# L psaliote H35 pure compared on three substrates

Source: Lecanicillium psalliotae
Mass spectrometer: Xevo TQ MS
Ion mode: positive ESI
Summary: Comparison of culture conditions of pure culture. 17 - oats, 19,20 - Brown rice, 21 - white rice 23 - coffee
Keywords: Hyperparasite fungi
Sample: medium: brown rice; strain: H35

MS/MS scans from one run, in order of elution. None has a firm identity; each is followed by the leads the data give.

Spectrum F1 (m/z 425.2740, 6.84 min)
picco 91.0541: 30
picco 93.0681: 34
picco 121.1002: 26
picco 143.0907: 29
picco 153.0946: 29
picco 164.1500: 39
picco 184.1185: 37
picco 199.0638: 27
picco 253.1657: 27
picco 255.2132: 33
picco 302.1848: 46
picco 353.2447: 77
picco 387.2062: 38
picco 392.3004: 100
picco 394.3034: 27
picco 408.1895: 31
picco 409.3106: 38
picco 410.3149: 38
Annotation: By mass alone: 91.0541 C7H7+. Formula: undetermined. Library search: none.

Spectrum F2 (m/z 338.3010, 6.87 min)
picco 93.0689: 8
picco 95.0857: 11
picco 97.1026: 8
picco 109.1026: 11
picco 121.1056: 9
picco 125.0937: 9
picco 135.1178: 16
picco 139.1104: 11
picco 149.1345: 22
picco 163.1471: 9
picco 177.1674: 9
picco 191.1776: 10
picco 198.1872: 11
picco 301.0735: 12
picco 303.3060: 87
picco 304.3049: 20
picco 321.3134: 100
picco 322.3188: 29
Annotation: By mass alone: 135.1178 C10H15+, 95.0857 C7H11+. Formula: undetermined. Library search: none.

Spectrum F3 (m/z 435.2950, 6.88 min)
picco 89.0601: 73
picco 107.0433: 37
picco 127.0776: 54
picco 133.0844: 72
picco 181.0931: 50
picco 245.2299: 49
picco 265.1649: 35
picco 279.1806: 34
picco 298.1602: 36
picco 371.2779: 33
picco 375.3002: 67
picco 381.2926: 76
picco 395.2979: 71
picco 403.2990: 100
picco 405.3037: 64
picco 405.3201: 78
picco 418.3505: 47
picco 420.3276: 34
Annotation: Mass differences fit CH2O2 + H2O to 371.2779. By mass alone: 89.0601 C4H9O2+. Formula: undetermined. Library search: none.

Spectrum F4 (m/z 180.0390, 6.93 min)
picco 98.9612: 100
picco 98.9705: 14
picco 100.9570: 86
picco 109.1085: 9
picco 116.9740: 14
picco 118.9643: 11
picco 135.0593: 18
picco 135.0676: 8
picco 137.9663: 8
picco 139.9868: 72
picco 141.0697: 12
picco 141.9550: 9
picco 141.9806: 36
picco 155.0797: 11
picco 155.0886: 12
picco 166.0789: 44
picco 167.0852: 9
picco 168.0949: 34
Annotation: Likely inorganic or metal-containing ion. Confidence 0.80.

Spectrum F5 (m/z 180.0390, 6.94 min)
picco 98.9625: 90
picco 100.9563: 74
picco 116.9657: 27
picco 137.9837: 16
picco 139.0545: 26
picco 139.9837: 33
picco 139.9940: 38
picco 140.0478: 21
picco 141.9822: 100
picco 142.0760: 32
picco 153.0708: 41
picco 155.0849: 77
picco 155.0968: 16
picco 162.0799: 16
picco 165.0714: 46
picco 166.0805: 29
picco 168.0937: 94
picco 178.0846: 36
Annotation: Likely inorganic or metal-containing ion. This scan alone may not settle the call. Confidence 0.78.

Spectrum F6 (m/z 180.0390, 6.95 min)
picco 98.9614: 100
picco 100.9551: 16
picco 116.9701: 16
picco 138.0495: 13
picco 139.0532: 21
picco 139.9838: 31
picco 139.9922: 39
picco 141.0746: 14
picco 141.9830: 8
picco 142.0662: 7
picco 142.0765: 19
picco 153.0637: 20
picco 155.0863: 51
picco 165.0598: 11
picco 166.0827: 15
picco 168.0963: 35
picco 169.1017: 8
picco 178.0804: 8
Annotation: Likely inorganic or metal-containing ion. This scan alone may not settle the call. Confidence 0.78.

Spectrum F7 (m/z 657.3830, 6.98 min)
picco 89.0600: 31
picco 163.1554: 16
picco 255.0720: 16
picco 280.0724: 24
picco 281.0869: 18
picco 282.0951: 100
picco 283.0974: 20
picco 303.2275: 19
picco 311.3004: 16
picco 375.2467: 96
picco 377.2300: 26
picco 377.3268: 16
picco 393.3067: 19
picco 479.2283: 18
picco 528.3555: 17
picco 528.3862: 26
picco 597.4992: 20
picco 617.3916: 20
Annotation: By mass alone: 163.1554 C6H19N4O+, 89.0600 C4H9O2+. Formula: undetermined. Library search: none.

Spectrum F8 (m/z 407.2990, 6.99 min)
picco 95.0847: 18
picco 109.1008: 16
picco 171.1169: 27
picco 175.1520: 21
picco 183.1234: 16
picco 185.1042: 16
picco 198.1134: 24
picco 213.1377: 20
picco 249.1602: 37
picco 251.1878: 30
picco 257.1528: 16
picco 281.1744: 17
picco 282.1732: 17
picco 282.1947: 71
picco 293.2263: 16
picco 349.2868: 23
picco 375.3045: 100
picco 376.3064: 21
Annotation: By mass alone: 171.1169 C13H15+, 109.1008 C8H13+. Formula: undetermined. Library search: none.
